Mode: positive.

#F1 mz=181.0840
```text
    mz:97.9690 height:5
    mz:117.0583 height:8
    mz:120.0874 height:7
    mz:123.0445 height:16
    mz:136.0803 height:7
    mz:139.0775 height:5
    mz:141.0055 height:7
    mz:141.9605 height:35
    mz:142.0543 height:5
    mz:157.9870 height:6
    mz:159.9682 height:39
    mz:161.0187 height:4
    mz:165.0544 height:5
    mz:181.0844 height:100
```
Reads as inorganic or metal-containing ion. A better scan would help confirm this. (p = 0.77). RT 179 s.

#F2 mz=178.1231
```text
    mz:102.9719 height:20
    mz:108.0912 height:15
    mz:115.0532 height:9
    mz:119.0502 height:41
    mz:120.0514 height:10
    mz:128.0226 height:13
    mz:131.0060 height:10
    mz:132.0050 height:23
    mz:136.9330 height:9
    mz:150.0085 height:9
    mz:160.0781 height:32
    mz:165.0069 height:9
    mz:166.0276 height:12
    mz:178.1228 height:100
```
Tentative composition C11H16NO+. This ion alone may not settle the call. RT 179 s.

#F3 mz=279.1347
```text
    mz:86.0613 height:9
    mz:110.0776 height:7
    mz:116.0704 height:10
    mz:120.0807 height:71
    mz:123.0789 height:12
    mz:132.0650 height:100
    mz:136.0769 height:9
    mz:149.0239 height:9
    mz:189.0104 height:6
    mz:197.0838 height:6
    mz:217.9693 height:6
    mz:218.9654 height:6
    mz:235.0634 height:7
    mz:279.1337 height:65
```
Tentative composition C14H19N2O4+. RT 182 s.

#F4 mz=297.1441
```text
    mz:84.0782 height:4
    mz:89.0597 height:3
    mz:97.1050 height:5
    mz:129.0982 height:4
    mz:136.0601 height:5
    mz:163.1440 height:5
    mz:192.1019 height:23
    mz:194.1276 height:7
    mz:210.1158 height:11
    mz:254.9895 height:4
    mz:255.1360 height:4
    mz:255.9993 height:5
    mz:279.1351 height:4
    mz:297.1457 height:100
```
Tentative composition C14H21N2O5+. This spectrum alone may not be enough to confirm it. RT 182 s.

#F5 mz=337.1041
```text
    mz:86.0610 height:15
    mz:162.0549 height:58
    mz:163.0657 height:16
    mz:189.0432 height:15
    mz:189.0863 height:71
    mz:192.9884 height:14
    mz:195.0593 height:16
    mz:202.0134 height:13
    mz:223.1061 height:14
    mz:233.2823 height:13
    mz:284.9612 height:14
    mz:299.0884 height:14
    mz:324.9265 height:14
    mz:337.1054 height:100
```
Small ions: 86.0610 C4H8NO+. RT 186 s.

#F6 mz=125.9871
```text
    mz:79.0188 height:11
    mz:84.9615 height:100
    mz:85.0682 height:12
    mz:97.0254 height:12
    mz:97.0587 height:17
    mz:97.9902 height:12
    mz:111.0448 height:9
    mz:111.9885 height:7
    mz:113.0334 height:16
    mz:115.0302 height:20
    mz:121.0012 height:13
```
Tentative composition C3H6Cl2N+. A better scan would help confirm this. (p = 0.87). RT 186 s.
Peaks:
- 84.9615: CH3Cl2+

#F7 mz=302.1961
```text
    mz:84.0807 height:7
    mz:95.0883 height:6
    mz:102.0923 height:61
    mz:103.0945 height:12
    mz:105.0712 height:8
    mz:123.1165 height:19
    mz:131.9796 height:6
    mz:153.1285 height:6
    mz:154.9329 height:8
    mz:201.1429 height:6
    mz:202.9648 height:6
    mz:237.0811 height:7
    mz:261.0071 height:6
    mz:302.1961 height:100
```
Tentative composition C15H28NO5+. (p = 0.87). RT 188 s.
Peaks:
- 84.0807: C5H10N+
- 102.0923: C5H12NO+
- 105.0712: C8H9+
- 153.1285: C10H17O+
- 302.1961: C15H28NO5+ precursor
Ranked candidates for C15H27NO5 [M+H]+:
- CCON1C(C)(C)CC(OC(=O)CCC(=O)O)CC1(C)C: 0.08
- CC1(C)CC(OC(=O)CCC(=O)O)CC(C)(C)N1CCO: 0.06
- something else: 0.86

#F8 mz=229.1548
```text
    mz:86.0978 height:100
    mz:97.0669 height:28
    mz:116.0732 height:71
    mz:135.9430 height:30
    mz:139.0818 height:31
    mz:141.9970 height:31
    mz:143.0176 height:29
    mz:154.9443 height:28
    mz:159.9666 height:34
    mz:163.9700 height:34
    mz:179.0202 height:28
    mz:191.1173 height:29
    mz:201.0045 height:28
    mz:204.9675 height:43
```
No annotation. RT 189 s.

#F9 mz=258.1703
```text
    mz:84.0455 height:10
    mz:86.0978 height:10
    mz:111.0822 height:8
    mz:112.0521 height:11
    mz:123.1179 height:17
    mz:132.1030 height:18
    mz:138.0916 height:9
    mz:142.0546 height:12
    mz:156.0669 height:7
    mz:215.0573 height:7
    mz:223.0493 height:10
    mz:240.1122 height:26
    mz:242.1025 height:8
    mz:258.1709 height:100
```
Tentative composition C13H24NO4+. RT 191 s.

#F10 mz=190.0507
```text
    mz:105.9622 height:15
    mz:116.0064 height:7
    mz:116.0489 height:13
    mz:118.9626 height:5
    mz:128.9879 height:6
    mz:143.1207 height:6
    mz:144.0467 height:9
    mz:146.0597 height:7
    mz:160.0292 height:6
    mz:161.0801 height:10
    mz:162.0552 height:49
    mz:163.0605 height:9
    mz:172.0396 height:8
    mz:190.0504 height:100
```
Likely formula C10H7NO3 ([M+H]+, ion C10H8NO3+). RT 198 s.

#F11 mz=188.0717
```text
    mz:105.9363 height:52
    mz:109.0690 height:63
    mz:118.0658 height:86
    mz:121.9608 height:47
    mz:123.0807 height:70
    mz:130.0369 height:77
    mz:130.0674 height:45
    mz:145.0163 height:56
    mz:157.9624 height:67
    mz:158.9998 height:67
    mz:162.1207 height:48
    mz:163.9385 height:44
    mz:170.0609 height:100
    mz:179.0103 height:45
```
Precursor loses H2O to 170.0609. Small ions: 118.0658 C8H8N+. RT 200 s.

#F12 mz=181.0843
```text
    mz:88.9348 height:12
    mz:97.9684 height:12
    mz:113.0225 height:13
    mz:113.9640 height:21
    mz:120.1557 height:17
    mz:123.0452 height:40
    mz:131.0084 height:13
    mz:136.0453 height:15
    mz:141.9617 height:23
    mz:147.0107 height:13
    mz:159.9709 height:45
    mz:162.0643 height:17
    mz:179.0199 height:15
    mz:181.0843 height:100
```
Precursor loses C5H8 to 113.0225. Small ions: 123.0452 C7H7O2+. RT 205 s.

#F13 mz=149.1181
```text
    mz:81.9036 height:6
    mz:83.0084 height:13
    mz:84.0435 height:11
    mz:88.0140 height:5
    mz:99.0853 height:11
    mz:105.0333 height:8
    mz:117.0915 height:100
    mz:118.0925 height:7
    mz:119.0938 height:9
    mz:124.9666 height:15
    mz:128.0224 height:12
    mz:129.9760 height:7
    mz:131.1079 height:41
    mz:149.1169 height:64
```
Likely formula C7H16O3 ([M+H]+, ion C7H17O3+). A better scan would help confirm this. (p = 0.90). RT 210 s.
Peaks:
- 117.0915: C6H13O2+
- 131.1079: C7H15O2+
- 149.1169: C7H17O3+ precursor

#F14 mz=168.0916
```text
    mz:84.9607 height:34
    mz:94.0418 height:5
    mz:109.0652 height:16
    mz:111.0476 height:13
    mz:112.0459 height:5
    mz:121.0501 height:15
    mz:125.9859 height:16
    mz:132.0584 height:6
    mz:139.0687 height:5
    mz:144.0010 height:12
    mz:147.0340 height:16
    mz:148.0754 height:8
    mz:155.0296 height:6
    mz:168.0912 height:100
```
Not annotated. RT 210 s.

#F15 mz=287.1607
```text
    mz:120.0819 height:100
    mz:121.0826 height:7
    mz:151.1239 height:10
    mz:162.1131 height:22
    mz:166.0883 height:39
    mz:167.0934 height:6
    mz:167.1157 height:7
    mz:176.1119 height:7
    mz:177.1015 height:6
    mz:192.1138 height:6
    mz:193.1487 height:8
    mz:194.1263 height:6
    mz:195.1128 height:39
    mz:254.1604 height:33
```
Small ions: 151.1239 C9H15N2+, 120.0819 C8H10N+. Often a marker: 120.0819 (phenylalanine immonium); isomers are possible. RT 210 s.

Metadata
Organism or sample type: Mus musculus
MS platform: maXis 4G
Preparation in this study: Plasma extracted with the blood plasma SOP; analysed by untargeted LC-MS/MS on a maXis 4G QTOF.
Group: specific-pathogen-free mouse
Title: Nobel twin study blood plasma
Keywords: blood, serum, twins, NAFLD, Cirrhosis
